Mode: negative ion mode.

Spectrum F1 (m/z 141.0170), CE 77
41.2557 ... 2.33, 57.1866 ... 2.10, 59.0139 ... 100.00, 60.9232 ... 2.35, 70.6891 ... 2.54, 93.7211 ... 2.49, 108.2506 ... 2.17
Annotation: Tentative composition C4H6NaO4-. Another ion of the same compound would help confirm this. (p = 0.66). Elutes at 19.6 min.
Assigned peaks: 59.0139: C2H3O2- (loss of C2H3NaO2)

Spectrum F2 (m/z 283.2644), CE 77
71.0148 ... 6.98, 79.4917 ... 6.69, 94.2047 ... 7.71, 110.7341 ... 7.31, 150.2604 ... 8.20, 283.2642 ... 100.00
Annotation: Composition C18H35O2-; not identified further. This scan alone may not settle the call. Elutes at 19.6 min.

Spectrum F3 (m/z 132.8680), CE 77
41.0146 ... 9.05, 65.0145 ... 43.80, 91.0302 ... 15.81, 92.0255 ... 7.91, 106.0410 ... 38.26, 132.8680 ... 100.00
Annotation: Formula: undetermined. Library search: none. The spectrum may be mixed. Elutes at 19.6 min.

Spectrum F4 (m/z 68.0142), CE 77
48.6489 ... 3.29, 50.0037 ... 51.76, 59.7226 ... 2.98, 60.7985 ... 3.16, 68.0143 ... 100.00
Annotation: Ion C3H2NO-, likely [M-H]- of C3H3NO; structure open. This scan alone may not settle the call. (p = 0.85). Elutes at 19.6 min.
Assigned peaks: 50.0037: C3N- (loss of H2O) | 68.0143: C3H2NO- precursor

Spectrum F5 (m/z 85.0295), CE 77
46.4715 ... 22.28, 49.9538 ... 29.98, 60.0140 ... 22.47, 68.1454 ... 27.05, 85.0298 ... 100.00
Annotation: Tentative composition C4H5O2-. This scan alone may not settle the call. Some main peaks are unassigned, so the spectrum may be mixed. Elutes at 19.6 min.

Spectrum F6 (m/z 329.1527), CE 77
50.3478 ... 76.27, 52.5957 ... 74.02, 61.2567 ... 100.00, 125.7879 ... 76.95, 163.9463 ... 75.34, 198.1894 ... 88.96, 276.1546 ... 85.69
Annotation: Tentative composition C17H26ClO4-. This scan alone may not settle the call. Some main peaks are unassigned, so the spectrum may be mixed. Elutes at 19.6 min.

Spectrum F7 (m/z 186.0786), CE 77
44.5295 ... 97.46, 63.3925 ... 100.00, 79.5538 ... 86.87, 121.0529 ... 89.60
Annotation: Composition C9H8N5-; not identified further. This scan alone may not settle the call. Some main peaks are unassigned, so the spectrum may be mixed. The spectrum may be mixed. Elutes at 19.6 min.

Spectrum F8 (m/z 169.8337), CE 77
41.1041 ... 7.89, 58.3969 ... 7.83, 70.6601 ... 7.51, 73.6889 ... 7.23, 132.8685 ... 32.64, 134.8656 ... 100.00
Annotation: Likely inorganic or metal-containing ion. This scan alone may not settle the call. (p = 0.78). Elutes at 19.6 min.

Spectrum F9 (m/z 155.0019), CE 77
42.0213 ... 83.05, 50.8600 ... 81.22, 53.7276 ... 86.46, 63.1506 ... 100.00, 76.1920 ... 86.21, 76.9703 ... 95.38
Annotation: Tentative composition C3H7O5S-. This scan alone may not settle the call. Elutes at 19.6 min.

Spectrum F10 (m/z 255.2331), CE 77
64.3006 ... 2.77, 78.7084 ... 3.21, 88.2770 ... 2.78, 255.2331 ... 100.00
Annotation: Composition C16H31O2-; not identified further. This scan alone may not settle the call. Elutes at 19.6 min.

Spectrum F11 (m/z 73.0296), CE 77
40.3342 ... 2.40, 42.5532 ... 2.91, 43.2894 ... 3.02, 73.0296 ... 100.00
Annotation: Composition C3H5O2-; not identified further. This scan alone may not settle the call. Elutes at 19.6 min.

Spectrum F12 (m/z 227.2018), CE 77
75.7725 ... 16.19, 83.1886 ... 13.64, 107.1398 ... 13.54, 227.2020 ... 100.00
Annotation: Composition C14H27O2-; not identified further. This scan alone may not settle the call. Elutes at 19.6 min.

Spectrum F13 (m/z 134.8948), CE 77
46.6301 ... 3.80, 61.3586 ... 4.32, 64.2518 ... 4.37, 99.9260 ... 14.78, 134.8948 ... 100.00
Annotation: Likely inorganic or metal-containing ion. This scan alone may not settle the call. (p = 0.78) The spectrum may be mixed. Elutes at 19.6 min.

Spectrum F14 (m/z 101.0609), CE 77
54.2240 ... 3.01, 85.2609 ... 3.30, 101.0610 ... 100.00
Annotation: Tentative composition C5H9O2-. This scan alone may not settle the call. Elutes at 19.6 min.

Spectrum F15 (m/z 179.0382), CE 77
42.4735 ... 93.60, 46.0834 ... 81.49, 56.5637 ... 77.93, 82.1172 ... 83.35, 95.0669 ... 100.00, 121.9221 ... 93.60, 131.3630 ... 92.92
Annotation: Composition C6H11O4S-; not identified further. This scan alone may not settle the call. Some main peaks are unassigned, so the spectrum may be mixed. Elutes at 19.6 min.

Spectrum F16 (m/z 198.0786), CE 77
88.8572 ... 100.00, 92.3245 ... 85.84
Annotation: Composition C10H8N5-; not identified further. This scan alone may not settle the call. Some main peaks are unassigned, so the spectrum may be mixed. Elutes at 19.6 min.

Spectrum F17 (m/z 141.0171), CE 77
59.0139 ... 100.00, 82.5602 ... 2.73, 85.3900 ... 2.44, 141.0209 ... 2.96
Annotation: Tentative composition C4H6NaO4-. Another ion of the same compound would help confirm this. (p = 0.86). Elutes at 19.6 min.
Assigned peaks: 59.0139: C2H3O2- (loss of C2H3NaO2)

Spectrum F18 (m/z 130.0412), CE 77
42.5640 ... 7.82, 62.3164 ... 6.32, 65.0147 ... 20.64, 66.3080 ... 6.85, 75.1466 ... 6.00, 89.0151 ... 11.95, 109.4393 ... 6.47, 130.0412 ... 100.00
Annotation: Ion C7H4N3-, likely [M-H]- of C7H5N3; structure open. Elutes at 19.6 min.

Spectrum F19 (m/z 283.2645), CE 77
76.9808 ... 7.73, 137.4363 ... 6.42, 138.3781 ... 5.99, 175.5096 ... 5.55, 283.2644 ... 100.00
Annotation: Composition C18H35O2-; not identified further. This scan alone may not settle the call. Elutes at 19.6 min.

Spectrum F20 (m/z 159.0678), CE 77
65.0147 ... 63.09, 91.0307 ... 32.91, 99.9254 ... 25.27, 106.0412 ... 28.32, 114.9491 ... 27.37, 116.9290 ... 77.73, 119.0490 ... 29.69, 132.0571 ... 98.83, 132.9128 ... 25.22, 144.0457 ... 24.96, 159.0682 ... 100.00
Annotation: Ion C8H7N4-, likely [M-H]- of C8H8N4; structure open. (p = 0.74). Elutes at 19.6 min.
Assigned peaks: 65.0147: C3HN2- (loss of C5H6N2) | 91.0307: C5H3N2- (loss of C3H4N2) | 106.0412: C5H4N3- (loss of C3H3N) | 119.0490: C6H5N3-• | 132.0571: C7H6N3- (loss of HCN) | 159.0682: C8H7N4- precursor

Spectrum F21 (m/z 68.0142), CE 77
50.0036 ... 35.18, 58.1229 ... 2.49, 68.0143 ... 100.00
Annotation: Ion C3H2NO-, likely [M-H]- of C3H3NO; structure open. This scan alone may not settle the call. (p = 0.84). Elutes at 19.6 min.
Assigned peaks: 50.0036: C3N- (loss of H2O) | 68.0143: C3H2NO- precursor

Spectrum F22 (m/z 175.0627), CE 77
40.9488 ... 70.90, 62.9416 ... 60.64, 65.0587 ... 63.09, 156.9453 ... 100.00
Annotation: Tentative composition C8H7N4O-. This scan alone may not settle the call. Some main peaks are unassigned, so the spectrum may be mixed. Elutes at 19.7 min.

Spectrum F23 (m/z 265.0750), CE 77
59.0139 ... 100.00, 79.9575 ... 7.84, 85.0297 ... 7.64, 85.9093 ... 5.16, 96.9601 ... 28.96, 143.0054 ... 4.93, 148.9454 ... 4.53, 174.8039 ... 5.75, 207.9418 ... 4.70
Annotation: Ion C10H17O6S-, likely [M-H]- of C10H18O6S; structure open. This scan alone may not settle the call. (p = 0.72). Elutes at 19.7 min.
Assigned peaks: 59.0139: C2H3O2- | 85.0297: C4H5O2- | 96.9601: HO4S-

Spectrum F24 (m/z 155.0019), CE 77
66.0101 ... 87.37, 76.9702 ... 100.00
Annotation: Tentative composition C3H7O5S-. This scan alone may not settle the call. (p = 0.89). Elutes at 19.7 min.
Assigned peaks: 76.9702: CHO2S- (loss of C2H6O3)
Ranked candidates for C3H8O5S [M-H]-: methyl 2,2-dihydroxyethanesulfonate, COS(=O)(=O)CC(O)O 7% | 2-hydroxypropan-2-yl hydrogen sulfate, CC(C)(O)OS(=O)(=O)O 3% | LLQ, O=S(=O)(O)CC(O)CO 3% | none of these 87%

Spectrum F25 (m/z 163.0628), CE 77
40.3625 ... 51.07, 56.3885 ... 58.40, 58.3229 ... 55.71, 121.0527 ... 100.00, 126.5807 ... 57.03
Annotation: Composition C7H7N4O-; not identified further. This scan alone may not settle the call. Some main peaks are unassigned, so the spectrum may be mixed. Elutes at 19.7 min.

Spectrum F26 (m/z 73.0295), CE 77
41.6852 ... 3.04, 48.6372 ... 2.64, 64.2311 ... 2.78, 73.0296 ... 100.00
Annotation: Tentative composition C3H5O2-. This scan alone may not settle the call. Elutes at 19.7 min.

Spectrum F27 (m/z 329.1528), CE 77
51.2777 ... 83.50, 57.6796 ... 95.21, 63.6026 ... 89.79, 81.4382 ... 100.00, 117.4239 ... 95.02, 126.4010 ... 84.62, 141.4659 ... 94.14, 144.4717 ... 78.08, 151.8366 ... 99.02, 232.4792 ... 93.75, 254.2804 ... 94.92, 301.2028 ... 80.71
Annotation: Tentative composition C17H26ClO4-. This scan alone may not settle the call. Some main peaks are unassigned, so the spectrum may be mixed. Elutes at 19.7 min.

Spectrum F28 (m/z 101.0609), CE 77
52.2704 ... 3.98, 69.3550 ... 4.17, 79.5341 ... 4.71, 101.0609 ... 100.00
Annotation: Composition C5H9O2-; not identified further. This scan alone may not settle the call. Elutes at 19.7 min.

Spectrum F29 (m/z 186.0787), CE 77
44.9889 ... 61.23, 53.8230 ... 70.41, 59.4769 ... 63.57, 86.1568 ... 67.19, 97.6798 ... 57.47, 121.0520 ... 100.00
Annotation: Composition C9H8N5-; not identified further. This scan alone may not settle the call. Some main peaks are unassigned, so the spectrum may be mixed. Elutes at 19.7 min.

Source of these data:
Sample origin: Escherichia coli
MS platform: Thermo Orbitrap Exploris 240
Sample: material: bacterial cell pellet; treatment: untreated growth control; time: 2 h; strain: clinical isolate; timepoint: 2h
Dataset: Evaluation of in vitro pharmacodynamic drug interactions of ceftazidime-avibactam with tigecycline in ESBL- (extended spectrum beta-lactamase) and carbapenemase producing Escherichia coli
